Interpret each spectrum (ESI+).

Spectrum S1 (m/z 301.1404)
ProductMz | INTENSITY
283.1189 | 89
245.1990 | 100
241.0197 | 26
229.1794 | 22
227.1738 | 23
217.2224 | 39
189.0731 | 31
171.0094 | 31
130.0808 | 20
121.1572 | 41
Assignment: The ion is C16H22NaO4+. Another ion of the same compound would help confirm this. Observed at 29.2 min.

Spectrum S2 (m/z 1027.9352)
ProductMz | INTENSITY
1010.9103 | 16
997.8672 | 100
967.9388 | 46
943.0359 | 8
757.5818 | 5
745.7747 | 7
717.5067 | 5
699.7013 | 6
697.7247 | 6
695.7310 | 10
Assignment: The ion is C65H123N2O6+. Another ion of the same compound would help confirm this. Observed at 29.2 min.

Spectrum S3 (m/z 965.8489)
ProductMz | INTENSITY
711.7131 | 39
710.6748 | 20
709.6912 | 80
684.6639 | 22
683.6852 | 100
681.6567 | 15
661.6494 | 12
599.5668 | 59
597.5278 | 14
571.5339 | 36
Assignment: Tentative composition C63H113O6+. Another ion of the same compound would help confirm this. Observed at 29.2 min.

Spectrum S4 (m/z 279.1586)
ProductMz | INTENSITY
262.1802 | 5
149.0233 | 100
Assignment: Likely formula C16H22O4 ([M+H]+, ion C16H23O4+). Class: Benzene and substituted derivatives. (p = 0.77). Observed at 29.3 min.
Ranked candidates for C16H22O4 [M+H]+: Dibutyl phthalate, CCCCOC(=O)c1ccccc1C(=O)OCCCC (27%) | Diisobutyl phthalate, CC(C)COC(=O)c1ccccc1C(=O)OCC(C)C (7%) | Octyl hydrogen phthalate, CCCCCCCCOC(=O)c1ccccc1C(=O)O (7%) | something else (59%)
Assigned peaks: m/z 149.0233 C8H5O3+

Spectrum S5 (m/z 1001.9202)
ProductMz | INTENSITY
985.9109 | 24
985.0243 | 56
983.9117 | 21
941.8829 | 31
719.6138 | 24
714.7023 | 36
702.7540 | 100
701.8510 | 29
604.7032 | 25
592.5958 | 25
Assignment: Tentative composition C63H121N2O6+. Another ion of the same compound would help confirm this. Observed at 29.3 min.

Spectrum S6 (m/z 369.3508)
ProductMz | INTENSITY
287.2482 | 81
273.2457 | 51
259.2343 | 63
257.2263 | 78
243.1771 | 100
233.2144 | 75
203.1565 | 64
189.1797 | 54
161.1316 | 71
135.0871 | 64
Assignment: Tentative composition C27H45+. This scan alone may not settle the call. Much of the strong signal is not assigned to this ion. Observed at 29.3 min.

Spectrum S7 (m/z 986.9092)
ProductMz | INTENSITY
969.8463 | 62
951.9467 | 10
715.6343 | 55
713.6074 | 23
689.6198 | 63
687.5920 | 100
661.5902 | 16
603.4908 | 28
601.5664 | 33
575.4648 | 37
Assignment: Tentative composition C63H120NO6+. Much of the strong signal is not assigned to this ion. Observed at 29.3 min.

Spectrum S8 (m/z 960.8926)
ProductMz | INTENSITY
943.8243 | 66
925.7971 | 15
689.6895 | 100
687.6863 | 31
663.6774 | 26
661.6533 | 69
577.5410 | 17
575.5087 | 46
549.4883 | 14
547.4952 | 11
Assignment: The ion is C61H118NO6+. Observed at 29.4 min.

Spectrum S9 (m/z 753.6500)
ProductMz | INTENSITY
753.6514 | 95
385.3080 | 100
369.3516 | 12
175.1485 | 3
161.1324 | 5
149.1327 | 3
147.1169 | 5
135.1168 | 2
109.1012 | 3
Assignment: Tentatively the lipid CE 24:3 (C51H86O2, [M+Na]+). (p = 0.62). Observed at 29.4 min.
Assigned peaks: m/z 753.6514 C51H86NaO2+ precursor | m/z 385.3080 C24H42NaO2+ | m/z 369.3516 C27H45+ | m/z 161.1324 C12H17+ | m/z 147.1169 C11H15+

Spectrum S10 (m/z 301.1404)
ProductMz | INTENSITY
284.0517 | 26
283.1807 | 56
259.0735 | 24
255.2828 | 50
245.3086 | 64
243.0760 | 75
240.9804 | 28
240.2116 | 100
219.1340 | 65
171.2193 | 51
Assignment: Tentative composition C16H22NaO4+. This scan alone may not settle the call. Observed at 29.6 min.

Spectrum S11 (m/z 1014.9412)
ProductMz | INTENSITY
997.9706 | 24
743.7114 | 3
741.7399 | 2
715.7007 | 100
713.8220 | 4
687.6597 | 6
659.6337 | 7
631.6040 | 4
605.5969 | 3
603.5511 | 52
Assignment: The ion is C65H124NO6+. This scan alone may not settle the call. Observed at 29.6 min.

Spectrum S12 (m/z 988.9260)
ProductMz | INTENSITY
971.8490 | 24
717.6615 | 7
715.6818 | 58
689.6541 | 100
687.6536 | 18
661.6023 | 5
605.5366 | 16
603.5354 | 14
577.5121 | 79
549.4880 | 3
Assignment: The ion is C63H122NO6+. Observed at 29.7 min.

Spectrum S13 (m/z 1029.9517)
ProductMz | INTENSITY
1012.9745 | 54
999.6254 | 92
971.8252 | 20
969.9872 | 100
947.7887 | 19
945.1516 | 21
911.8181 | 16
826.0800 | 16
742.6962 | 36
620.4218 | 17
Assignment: The ion is C65H125N2O6+. Another ion of the same compound would help confirm this. Observed at 29.7 min.

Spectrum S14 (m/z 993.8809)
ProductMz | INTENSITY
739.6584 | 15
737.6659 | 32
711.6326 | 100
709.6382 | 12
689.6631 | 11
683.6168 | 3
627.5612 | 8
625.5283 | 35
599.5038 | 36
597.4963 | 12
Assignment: Tentative composition C65H117O6+. This scan alone may not settle the call. Observed at 29.7 min.

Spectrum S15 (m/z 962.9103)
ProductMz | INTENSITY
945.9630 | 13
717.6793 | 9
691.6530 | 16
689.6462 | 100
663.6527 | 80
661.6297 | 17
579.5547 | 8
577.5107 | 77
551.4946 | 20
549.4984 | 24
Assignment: The ion is C61H120NO6+. Class: Glycerolipids. This scan alone may not settle the call. (p = 0.98). Observed at 29.8 min.
Assigned peaks: m/z 689.6462 C45H85O4+

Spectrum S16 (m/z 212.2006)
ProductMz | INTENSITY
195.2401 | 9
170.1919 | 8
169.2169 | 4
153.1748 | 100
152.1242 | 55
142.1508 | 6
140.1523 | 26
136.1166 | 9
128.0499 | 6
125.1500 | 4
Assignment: Tentative composition C13H26NO+. This scan alone may not settle the call. Much of the strong signal is not assigned to this ion. Observed at 29.8 min.

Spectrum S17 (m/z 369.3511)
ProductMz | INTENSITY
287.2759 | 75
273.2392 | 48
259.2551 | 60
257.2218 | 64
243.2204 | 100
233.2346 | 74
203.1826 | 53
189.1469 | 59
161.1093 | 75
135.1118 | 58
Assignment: The ion is C27H45+. This scan alone may not settle the call. Much of the strong signal is not assigned to this ion. Observed at 29.9 min.

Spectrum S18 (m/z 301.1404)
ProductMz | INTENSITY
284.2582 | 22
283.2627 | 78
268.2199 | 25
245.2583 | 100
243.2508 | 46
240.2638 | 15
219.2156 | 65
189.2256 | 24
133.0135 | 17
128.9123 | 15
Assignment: Tentative composition C16H22NaO4+. This scan alone may not settle the call. Observed at 30.0 min.

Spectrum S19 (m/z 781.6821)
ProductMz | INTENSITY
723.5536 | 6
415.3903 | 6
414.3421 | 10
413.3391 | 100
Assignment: Probably CE 26:3, C53H90O2, as [M+Na]+. Another ion of the same compound would help confirm this. (p = 0.70). Observed at 30.0 min.
Assigned peaks: m/z 415.3903 C27H52NaO+ | m/z 413.3391 C26H46NaO2+

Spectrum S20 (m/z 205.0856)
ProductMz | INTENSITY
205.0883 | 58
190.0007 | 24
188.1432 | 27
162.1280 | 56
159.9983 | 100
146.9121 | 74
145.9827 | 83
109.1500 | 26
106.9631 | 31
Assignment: Tentative composition C12H13O3+. This scan alone may not settle the call. Observed at 30.0 min.

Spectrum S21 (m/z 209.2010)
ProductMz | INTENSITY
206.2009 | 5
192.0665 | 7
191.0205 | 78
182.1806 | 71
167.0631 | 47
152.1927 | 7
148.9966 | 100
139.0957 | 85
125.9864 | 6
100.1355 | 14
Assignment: The ion is C13H25N2+. This scan alone may not settle the call. Much of the strong signal is not assigned to this ion. Observed at 30.1 min.

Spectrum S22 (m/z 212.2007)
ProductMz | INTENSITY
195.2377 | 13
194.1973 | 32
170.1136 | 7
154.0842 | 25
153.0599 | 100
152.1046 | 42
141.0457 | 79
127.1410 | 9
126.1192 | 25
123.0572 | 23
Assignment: Tentative composition C13H26NO+. Much of the strong signal is not assigned to this ion. Observed at 30.2 min.

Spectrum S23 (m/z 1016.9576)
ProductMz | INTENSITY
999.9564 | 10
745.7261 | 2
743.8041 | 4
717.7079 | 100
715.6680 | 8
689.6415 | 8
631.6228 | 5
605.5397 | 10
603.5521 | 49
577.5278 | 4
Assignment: Tentative composition C65H126NO6+. This scan alone may not settle the call. Observed at 30.3 min.

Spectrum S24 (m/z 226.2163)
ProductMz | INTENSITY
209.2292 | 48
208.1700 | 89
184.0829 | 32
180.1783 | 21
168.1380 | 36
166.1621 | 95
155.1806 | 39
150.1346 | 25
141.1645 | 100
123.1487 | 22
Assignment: Tentative composition C14H28NO+. Much of the strong signal is not assigned to this ion. Observed at 30.4 min.

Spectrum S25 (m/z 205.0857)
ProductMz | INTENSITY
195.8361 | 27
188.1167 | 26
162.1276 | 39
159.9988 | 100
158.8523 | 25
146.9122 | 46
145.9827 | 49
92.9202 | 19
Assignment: Tentative composition C12H13O3+. This scan alone may not settle the call. Observed at 30.4 min.

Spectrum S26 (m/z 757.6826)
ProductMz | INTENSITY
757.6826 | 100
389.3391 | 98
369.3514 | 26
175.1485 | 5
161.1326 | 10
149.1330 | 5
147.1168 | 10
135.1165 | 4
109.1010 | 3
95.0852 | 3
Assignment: Tentatively the lipid CE 24:1 (C51H90O2, [M+Na]+). (p = 0.68). Observed at 30.6 min.
Assigned peaks: m/z 757.6826 C51H90NaO2+ precursor | m/z 389.3391 C24H46NaO2+ | m/z 369.3514 C27H45+ | m/z 175.1485 C13H19+ | m/z 161.1326 C12H17+ | m/z 149.1330 C11H17+ | m/z 147.1168 C11H15+ | m/z 135.1165 C10H15+

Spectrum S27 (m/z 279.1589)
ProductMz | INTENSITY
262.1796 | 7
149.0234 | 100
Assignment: Likely formula C16H22O4 ([M+H]+, ion C16H23O4+). Class: Benzene and substituted derivatives. (p = 0.77). Observed at 30.6 min.
Ranked candidates for C16H22O4 [M+H]+: Dibutyl phthalate, CCCCOC(=O)c1ccccc1C(=O)OCCCC (27%) | Diisobutyl phthalate, CC(C)COC(=O)c1ccccc1C(=O)OCC(C)C (7%) | Octyl hydrogen phthalate, CCCCCCCCOC(=O)c1ccccc1C(=O)O (4%) | something else (62%)
Assigned peaks: m/z 149.0234 C8H5O3+

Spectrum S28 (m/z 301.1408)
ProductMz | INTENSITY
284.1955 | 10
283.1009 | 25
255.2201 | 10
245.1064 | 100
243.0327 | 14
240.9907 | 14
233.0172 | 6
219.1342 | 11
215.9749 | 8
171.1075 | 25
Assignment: Tentative composition C16H22NaO4+. This scan alone may not settle the call. Observed at 30.7 min.

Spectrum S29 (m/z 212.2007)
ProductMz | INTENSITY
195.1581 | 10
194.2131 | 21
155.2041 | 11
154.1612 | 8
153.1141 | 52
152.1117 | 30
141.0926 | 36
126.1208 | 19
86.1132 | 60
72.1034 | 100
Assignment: Tentative composition C13H26NO+. This scan alone may not settle the call. Much of the strong signal is not assigned to this ion. Observed at 30.8 min.

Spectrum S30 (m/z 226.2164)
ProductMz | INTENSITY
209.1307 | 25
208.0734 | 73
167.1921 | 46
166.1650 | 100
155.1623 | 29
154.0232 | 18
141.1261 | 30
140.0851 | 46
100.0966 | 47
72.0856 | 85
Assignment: Tentative composition C14H28NO+. This scan alone may not settle the call. Much of the strong signal is not assigned to this ion. Observed at 30.8 min.

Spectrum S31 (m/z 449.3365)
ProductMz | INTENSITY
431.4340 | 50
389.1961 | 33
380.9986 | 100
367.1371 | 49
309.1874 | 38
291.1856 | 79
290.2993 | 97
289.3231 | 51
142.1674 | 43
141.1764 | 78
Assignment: Tentative composition C26H45N2O4+. This scan alone may not settle the call. Much of the strong signal is not assigned to this ion. Observed at 31.1 min.

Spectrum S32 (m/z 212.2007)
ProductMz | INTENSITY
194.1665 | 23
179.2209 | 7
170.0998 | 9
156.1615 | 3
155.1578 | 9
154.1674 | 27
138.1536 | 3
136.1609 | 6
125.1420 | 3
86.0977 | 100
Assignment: Tentative composition C13H26NO+. Observed at 31.4 min.

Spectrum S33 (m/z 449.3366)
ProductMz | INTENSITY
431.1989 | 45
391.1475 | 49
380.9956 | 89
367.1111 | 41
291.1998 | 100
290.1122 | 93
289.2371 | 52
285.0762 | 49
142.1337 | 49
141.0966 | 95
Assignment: Tentative composition C26H45N2O4+. This scan alone may not settle the call. Much of the strong signal is not assigned to this ion. Observed at 31.9 min.

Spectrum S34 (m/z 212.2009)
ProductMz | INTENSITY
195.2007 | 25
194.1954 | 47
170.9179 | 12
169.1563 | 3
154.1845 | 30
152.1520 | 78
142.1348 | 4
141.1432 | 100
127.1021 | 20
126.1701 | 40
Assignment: Tentative composition C13H26NO+. This scan alone may not settle the call. Much of the strong signal is not assigned to this ion. Observed at 32.0 min.

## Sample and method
Source: Homo sapiens
MS platform: LTQ Orbitrap Velos
Sample: treatment: Zika virus infection; time: 48 h post infection; strain: Huh7 cell line; method: positive ion mode lipidomics, LC-MS/MS; material: cultured cells (lipid extract)
Data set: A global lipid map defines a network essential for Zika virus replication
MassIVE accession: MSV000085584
